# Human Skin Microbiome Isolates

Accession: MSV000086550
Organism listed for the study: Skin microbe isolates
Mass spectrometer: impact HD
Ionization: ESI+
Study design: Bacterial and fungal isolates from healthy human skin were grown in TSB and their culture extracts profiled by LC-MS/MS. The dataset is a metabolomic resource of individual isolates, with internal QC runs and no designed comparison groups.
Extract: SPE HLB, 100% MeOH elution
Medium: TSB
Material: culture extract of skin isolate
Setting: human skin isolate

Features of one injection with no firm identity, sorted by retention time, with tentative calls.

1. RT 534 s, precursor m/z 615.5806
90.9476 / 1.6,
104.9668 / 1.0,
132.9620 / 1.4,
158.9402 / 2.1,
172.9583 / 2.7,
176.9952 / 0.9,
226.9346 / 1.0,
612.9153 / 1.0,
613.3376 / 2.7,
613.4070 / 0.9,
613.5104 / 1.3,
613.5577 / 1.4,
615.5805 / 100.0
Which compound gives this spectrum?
Likely inorganic or metal-containing ion. Estimated probability 0.80.

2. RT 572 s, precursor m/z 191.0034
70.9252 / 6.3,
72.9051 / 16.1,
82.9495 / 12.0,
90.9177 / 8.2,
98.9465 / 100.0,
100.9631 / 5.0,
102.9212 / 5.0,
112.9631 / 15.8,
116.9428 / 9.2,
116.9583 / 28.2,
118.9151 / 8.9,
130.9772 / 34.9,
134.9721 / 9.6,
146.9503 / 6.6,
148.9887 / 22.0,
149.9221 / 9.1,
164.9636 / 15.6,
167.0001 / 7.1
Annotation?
Likely inorganic or metal-containing ion. Estimated probability 0.80.

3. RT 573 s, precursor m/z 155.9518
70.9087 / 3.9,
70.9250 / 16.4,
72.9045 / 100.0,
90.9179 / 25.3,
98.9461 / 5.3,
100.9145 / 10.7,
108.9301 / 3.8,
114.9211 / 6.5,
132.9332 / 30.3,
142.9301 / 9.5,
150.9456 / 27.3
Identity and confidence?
Likely inorganic or metal-containing ion. Estimated probability 0.80.

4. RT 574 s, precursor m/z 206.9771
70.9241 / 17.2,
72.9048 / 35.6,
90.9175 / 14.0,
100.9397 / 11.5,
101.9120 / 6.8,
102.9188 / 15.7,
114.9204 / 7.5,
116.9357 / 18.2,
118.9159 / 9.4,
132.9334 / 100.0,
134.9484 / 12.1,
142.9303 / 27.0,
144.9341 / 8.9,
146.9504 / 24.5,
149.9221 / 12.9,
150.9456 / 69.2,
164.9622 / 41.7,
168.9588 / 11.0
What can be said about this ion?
Likely inorganic or metal-containing ion. Estimated probability 0.80.

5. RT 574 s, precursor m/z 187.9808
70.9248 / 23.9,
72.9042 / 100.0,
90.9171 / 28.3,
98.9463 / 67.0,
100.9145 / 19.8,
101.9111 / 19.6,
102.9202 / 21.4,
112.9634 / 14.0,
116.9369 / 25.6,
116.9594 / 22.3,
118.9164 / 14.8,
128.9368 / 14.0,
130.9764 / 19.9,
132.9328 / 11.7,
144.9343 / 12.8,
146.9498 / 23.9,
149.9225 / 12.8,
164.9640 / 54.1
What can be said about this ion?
Likely inorganic or metal-containing ion. Estimated probability 0.80.

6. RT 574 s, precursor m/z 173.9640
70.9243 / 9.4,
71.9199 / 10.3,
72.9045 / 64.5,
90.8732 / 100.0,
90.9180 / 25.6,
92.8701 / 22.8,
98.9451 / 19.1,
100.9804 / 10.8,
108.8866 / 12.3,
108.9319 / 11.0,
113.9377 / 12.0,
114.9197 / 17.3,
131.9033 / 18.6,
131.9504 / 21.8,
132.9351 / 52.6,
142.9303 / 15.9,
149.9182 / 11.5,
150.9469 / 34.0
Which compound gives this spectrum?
Likely inorganic or metal-containing ion. Estimated probability 0.80.

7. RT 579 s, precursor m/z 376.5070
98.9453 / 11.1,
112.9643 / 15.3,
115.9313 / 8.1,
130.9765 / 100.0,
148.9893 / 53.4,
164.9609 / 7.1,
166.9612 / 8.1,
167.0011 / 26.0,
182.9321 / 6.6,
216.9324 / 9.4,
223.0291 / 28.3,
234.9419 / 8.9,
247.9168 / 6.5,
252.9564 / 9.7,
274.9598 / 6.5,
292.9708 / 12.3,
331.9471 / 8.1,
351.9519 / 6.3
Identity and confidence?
Likely inorganic or metal-containing ion. Estimated probability 0.80.

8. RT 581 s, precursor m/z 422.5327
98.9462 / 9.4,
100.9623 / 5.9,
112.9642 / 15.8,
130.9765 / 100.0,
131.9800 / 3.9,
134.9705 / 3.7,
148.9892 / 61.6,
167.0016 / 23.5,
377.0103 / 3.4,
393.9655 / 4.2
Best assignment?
Likely inorganic or metal-containing ion. Estimated probability 0.80.

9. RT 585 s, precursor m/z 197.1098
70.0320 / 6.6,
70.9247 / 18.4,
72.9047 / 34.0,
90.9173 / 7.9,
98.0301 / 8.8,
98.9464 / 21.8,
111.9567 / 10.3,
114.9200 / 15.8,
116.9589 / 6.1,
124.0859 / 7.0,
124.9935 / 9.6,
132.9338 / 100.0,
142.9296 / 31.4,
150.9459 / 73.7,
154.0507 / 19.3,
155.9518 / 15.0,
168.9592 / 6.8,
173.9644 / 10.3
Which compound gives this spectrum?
Likely inorganic or metal-containing ion. This scan alone may not settle the call. Estimated probability 0.77.

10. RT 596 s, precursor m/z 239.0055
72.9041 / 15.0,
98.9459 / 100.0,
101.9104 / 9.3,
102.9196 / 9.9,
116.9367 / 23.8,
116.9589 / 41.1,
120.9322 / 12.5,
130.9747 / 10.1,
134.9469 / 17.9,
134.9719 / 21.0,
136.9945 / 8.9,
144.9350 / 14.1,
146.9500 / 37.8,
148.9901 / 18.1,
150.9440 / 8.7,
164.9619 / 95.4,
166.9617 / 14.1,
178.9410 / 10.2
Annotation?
Likely inorganic or metal-containing ion. Estimated probability 0.80.
